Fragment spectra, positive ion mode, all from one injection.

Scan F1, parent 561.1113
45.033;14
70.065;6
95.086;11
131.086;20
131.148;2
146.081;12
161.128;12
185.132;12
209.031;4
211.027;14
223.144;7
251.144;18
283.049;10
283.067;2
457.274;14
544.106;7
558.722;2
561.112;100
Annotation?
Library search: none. No formula scored well. Fragments with one fitting formula: 146.081 C6H12NO3+, 131.086 C10H11+, 95.086 C7H11+, 70.065 C4H8N+, 45.033 C2H5O+. tR 3.9 min.

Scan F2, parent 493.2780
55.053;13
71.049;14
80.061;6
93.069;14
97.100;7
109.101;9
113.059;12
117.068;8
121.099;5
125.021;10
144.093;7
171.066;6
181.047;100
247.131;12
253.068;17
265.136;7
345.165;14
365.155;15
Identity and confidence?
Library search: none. Candidate ion formulas, none certain: C25H42NaO8+ (96% of fragment height). Fragments with one fitting formula: 109.101 C8H13+, 97.100 C7H13+, 55.053 C4H7+. tR 4.0 min.

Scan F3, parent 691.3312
189.090;3
211.073;12 (C12H12NaO2+)
255.098;33 (C14H16NaO3+)
299.089;9
337.177;5
343.151;2
387.142;100
387.237;3
393.152;3
443.204;3
487.193;6 (C24H32NaO9+)
513.246;6 (C27H38NaO8+)
531.256;44
543.256;6 (C28H40NaO9+)
613.299;3
631.309;74
632.311;4
691.328;31 (C34H52NaO13+ precursor)
Best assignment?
Tentatively CC=C(C)C(=O)OC1C(C)=C2C(C1OC(=O)CCCCCCC)C(C)(OC(C)=O)CC(OC(=O)CCC)C(O)(C(C)(O)C(=O)O)C2O (C34H52O13, [M+Na]+). tR 4.0 min.
Ranked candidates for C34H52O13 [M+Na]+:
  CC=C(C)C(=O)OC1C(C)=C2C(C1OC(=O)CCCCCCC)C(C)(OC(C)=O)CC(OC(=O)CCC)C(O)(C(C)(O)C(=O)O)C2O: 65%
  other: 35%

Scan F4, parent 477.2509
43.017;100 (C2H3O+)
43.053;75 (C3H7+)
57.069;27 (C4H9+)
128.062;45 (C10H8+•)
129.068;16 (C10H9+)
141.070;22 (C11H9+)
143.085;77 (C11H11+)
147.081;30 (C10H11O+)
157.100;20 (C12H13+)
159.080;29 (C11H11O+)
160.088;38 (C11H12O+•)
172.086;18
189.090;29 (C12H13O2+)
199.074;29 (C13H11O2+)
205.084;23 (C12H13O3+)
213.091;31 (C14H13O2+)
215.067;17
251.088;16
What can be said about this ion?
Tentative composition C26H37O8+. May be an in-source fragment. tR 3.9 min.

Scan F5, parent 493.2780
181.047;9 (C7H10NaO4+)
240.060;3
253.068;3
265.140;8 (C13H22NaO4+)
324.155;5
335.221;3
345.167;3 (C18H26NaO5+)
353.154;3 (C16H26NaO7+)
363.178;3 (C18H28NaO6+)
364.185;29 (C18H29NaO6+•)
375.177;4 (C19H28NaO6+)
393.184;3
405.188;74 (C20H30NaO7+ (loss of C5H12O))
405.261;3
433.255;6 (C23H38NaO6+ (loss of C2H4O2))
475.267;18 (C25H40NaO7+ (loss of H2O))
476.274;10 (C25H41NaO7+•)
493.277;100 (C25H42NaO8+ precursor)
Annotation?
Tentative composition C25H42NaO8+. tR 3.9 min.

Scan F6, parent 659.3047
143.085;5 (C11H11+)
203.106;5 (C13H15O2+)
210.108;4
237.088;15 (C14H14NaO2+)
241.088;5
317.170;5 (C17H26NaO4+)
337.176;8 (C20H26NaO3+)
355.184;5 (C20H28NaO4+)
373.127;5
387.136;9
387.174;6 (C20H28NaO6+)
429.150;5
455.169;5 (C23H28NaO8+)
499.227;42 (C26H36NaO8+)
513.242;5 (C27H38NaO8+)
559.250;13
599.282;43
659.302;100 (C33H48NaO12+ precursor)
Best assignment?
Ion C33H48NaO12+, likely [M+Na]+ of C33H48O12; structure open. A better scan would help confirm this. tR 4.0 min.
Ranked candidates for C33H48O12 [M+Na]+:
  CC=C(C)C(=O)OC1C(C)=C2C(C1OC(=O)CCCCCC)C(C)(OC(C)=O)CC(OC(=O)CCC)C1(O)C2OC(=O)C1(C)O (in silico): 8%
  CC=C(C)C(=O)OC1C(C)=C2C(C1OC(=O)CCCCCCC)C(C)(OC(C)=O)CC(OC(=O)CC)C1(O)C2OC(=O)C1(C)O: 6%
  CC=C(C)C(=O)OC1C(C)=C2C(C1OC(=O)CCCCC)C(C)(OC(C)=O)CC(OC(=O)CCC)C1(O)C2OC2OCOC21C: 4%
  other: 82%

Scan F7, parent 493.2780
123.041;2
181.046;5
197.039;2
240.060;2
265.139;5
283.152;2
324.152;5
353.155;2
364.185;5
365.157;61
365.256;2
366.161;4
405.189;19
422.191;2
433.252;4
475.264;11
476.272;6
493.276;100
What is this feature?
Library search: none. Candidate ion formulas, none certain: C22H41N2O10+ (91% of fragment height). Neutral losses: H2O to 475.264. tR 4.0 min.

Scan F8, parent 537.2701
113.096;32 (C7H13O+)
127.111;22 (C8H15O+)
143.085;60 (C11H11+)
161.096;75 (C11H13O+)
171.080;21 (C12H11O+)
189.090;56 (C12H13O2+)
199.075;39 (C13H11O2+)
205.086;34 (C12H13O3+)
215.107;20 (C14H15O2+)
217.085;99 (C13H13O3+)
231.101;74 (C14H15O3+)
251.089;18 (C13H15O5+)
259.096;42 (C15H15O4+)
277.106;89 (C15H17O5+)
319.154;18 (C18H23O5+)
347.149;36 (C19H23O6+)
365.159;34 (C19H25O7+)
477.248;100 (C26H37O8+ (loss of C2H4O2))
Annotation?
Ion C28H41O10+, likely [M+H]+ of C28H40O10; structure open. tR 3.9 min.

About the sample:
Sample origin: Thapsia garganica
Preparation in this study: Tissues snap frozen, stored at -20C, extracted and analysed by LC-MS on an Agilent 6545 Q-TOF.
Dataset: Thapsia Chemical Defense
Repository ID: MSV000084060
